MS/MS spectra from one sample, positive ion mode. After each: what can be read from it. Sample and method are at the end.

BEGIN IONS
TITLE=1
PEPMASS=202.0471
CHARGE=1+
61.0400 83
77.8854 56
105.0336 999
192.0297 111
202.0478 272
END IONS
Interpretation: Likely Hippuric acid, O=C(O)CNC(=O)c1ccccc1 (C9H9NO3, [M+Na]+). Likely class: Benzene and substituted derivatives. Another ion of the same compound would help confirm this. (p = 0.81). RT = 1.4 min.
Peaks: 202.0478 C9H9NNaO3+ precursor; 105.0336 C7H5O+ benzoyl

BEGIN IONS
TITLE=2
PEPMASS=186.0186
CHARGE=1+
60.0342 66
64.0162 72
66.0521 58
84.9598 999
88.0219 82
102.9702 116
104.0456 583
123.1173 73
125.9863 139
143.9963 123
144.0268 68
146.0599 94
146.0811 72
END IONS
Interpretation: No formula scored well. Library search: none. RT = 1.8 min

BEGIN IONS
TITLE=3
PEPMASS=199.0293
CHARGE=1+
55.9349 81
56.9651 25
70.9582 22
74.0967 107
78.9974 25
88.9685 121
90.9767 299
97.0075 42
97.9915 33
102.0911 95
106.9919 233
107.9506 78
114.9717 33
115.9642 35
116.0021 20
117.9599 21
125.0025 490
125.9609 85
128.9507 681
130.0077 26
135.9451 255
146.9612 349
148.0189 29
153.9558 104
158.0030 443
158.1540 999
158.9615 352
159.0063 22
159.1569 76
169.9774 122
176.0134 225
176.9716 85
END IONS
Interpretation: Probably not a sample metabolite as such: iron adduct ion, FeC7H13NO2+. (p = 0.97). RT = 1.6 min

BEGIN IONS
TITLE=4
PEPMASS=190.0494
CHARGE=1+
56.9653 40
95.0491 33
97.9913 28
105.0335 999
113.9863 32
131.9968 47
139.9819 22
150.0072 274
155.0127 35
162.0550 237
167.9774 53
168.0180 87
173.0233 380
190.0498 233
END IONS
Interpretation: Ion C10H8NO3+, likely [M+H]+ of C10H7NO3; structure open. (p = 0.78). RT = 1.4 min.
Peaks: 190.0498 C10H8NO3+ precursor; 162.0550 C9H8NO2+ (loss of CO); 105.0335 C7H5O+ (loss of C3H3NO2)
Ranked candidates for C10H7NO3 [M+H]+: O=C1OC(c2ccccc2)=NC1=CO: 0.43; 4-benzoylazetidine-2,3-dione, O=C1NC(C(=O)c2ccccc2)C1=O: 0.04; not listed: 0.53

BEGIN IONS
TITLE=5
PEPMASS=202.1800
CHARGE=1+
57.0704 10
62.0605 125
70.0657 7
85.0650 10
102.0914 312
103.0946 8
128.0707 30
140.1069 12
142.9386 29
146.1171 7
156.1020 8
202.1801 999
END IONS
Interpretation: Likely 4-Hydroxy-1-(2-hydroxyethyl)-2,2,6,6-tetramethylpiperidine, CC1(C)CC(O)CC(C)(C)N1CCO (C11H23NO2, [M+H]+). Likely class: Piperidines. (p = 0.77). RT = 0.4 min.
Peaks: 202.1801 C11H24NO2+ precursor; 102.0914 C5H12NO+; 62.0605 C2H8NO+
Ranked candidates for C11H23NO2 [M+H]+: 4-Hydroxy-1-(2-hydroxyethyl)-2,2,6,6-tetramethylpiperidine, CC1(C)CC(O)CC(C)(C)N1CCO: 0.77; 1-(2-hydroxyethyl)-2,2,5,6-tetramethylpiperidin-4-ol, CC1C(O)CC(C)(C)N(CCO)C1C: 0.04; 1-(2-hydroxyethyl)-2,2,5,5-tetramethylpiperidin-4-ol, CC1(C)CN(CCO)C(C)(C)CC1O: 0.04; not listed: 0.15

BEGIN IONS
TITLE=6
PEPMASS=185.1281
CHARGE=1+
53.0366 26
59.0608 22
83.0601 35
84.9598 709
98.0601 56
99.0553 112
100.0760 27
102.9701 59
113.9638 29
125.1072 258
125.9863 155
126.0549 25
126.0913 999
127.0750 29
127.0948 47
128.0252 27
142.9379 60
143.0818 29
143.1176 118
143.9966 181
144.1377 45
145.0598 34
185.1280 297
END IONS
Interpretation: Ion C9H17N2O2+, likely [M+H]+ of C9H16N2O2; structure open. (p = 0.85). RT = 0.7 min.
Peaks: 185.1280 C9H17N2O2+ precursor; 143.1176 C7H15N2O+ (loss of C2H2O); 126.0913 C7H12NO+ (loss of C2H5NO); 125.1072 C7H13N2+ (loss of C2H4O2); 99.0553 C4H7N2O+ (loss of C5H10O); 98.0601 C5H8NO+ (loss of C4H9NO)
Ranked candidates for C9H16N2O2 [M+H]+: N-[3-(2-oxopyrrolidin-1-yl)propyl]acetamide, CC(=O)NCCCN1CCCC1=O: 0.51; not listed: 0.49

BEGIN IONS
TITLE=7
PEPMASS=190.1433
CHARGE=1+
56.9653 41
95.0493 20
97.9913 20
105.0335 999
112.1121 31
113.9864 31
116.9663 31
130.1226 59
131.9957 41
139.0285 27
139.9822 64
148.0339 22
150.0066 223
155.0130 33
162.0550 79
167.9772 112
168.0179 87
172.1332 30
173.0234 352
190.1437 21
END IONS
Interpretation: Ion formula probably C9H20NO3+. Much of the strong signal is not assigned to this ion. RT = 1.5 min

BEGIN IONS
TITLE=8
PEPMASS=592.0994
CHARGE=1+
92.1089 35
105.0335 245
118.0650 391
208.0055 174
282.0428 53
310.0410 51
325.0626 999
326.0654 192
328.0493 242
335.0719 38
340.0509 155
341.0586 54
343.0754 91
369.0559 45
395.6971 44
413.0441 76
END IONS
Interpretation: By mass alone: 118.0650 C8H8N+. Candidate ion formulas, none certain: C22H26NO16S+ (score 0.21, explains 93%). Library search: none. RT = 1.4 min

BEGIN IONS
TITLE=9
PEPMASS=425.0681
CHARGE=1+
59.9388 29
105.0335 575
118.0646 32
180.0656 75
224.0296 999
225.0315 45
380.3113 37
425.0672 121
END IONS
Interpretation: Candidate ion formulas, none certain: C14H21N2O9S2+ (score 0.20, explains 87%). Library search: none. RT = 1.5 min

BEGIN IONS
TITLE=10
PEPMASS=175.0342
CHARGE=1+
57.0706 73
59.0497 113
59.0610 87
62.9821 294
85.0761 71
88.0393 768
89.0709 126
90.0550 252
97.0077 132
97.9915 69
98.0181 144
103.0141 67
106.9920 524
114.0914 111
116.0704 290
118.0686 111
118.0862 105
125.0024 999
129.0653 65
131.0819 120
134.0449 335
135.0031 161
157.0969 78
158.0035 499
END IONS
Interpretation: By mass alone: 88.0393 C3H6NO2+. No formula scored well. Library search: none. RT = 1.2 min

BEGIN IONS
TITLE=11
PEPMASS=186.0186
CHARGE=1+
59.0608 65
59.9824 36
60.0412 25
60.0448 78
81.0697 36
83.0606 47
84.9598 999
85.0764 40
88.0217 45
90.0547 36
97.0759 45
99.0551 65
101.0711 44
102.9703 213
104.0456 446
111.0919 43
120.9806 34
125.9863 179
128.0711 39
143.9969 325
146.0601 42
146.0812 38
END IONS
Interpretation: By mass alone: 60.0448 C2H6NO+. No formula scored well. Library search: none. RT = 1.1 min

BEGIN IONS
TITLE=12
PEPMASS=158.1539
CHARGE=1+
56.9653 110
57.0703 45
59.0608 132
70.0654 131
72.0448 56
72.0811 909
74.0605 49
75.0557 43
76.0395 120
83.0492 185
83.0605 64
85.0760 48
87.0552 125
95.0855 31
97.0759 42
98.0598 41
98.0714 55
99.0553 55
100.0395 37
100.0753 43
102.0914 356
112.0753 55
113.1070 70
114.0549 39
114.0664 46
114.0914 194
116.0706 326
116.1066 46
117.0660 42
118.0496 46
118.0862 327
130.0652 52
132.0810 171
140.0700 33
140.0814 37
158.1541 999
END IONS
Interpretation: Ion C9H20NO+, likely [M+H]+ of C9H19NO; structure open. (p = 0.76). RT = 0.9 min.
Peaks: 158.1541 C9H20NO+ precursor; 116.1066 C6H14NO+ (loss of C3H6); 114.0914 C6H12NO+ (loss of C3H8); 102.0914 C5H12NO+ (loss of C4H8); 100.0753 C5H10NO+ (loss of C4H10); 83.0492 C5H7O+ (loss of C4H13N); 74.0605 C3H8NO+ (loss of C6H12); 72.0811 C4H10N+ (loss of C5H10O); 72.0448 C3H6NO+ (loss of C6H14); 70.0654 C4H8N+ (loss of C5H12O); 57.0703 C4H9+

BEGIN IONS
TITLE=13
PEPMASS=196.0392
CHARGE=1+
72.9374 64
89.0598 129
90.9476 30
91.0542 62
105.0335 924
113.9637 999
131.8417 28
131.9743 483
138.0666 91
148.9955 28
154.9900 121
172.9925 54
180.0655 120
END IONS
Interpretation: By mass alone: 89.0598 C4H9O2+. No formula scored well. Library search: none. RT = 1.5 min

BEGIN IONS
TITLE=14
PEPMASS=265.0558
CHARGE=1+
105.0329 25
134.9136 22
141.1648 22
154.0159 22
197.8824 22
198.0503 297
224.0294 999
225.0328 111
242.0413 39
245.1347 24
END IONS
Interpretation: Candidate ion formulas, none certain: C10H9N4O5+ (score 0.20, explains 62%). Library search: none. RT = 1.5 min

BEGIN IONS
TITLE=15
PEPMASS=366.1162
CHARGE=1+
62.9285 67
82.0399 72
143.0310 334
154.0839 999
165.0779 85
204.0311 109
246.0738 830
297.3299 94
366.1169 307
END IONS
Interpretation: Ion C15H21NNaO8+, likely [M+Na]+ of C15H21NO8; structure open. Likely class: Carboxylic acids and derivatives. A better scan would help confirm this. (p = 0.92). RT = 0.4 min.
Peaks: 366.1169 C15H21NNaO8+ precursor; 246.0738 C11H13NNaO4+; 154.0839 C6H13NNaO2+; 143.0310 C4H8NaO4+
Ranked candidates for C15H21NO8 [M+Na]+: O=CC(NC(Cc1ccc(O)cc1)C(=O)O)C(O)C(O)C(O)CO (in silico): 0.08; N-(1-deoxy-fructopyranos-1-yl)-tyrosine betaine, O=C(O)C(Cc1ccc(O)cc1)NCC1(O)OCC(O)C(O)C1O: 0.06; O=C(O)C(Cc1ccc(O)cc1)N=CC(O)C(O)C(O)C(O)CO (in silico): 0.03; not listed: 0.83

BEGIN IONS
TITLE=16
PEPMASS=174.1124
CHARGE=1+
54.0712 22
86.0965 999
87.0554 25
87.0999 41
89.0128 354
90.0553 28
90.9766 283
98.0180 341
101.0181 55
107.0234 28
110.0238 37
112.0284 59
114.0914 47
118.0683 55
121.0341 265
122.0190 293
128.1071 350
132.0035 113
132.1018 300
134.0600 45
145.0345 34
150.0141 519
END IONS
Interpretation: Ion C8H16NO3+, likely [M+H]+ of C8H15NO3; structure open. RT = 1.8 min

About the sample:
Organism: Rattus norvegicus
Instrument: Q Exactive
Study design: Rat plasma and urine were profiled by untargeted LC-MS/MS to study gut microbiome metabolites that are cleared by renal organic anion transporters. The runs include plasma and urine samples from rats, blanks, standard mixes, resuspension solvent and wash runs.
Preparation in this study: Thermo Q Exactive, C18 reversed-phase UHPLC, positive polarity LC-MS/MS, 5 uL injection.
Method: C18 RP-UHPLC, Q Exactive, positive mode
Material: plasma
